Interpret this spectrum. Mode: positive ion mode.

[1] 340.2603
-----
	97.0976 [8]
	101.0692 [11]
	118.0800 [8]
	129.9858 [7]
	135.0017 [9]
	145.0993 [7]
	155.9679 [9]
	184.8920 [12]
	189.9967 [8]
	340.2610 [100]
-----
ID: Ion formula C21H35NNaO+; adduct and structure open. Another ion of the same compound would help confirm this. RT = 729 s

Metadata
Organism: Xenorhabdus
Instrument: impact
Preparation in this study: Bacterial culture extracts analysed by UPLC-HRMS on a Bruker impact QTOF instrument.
Dataset: Xenorhabdus Photorhabdus GoetheUni
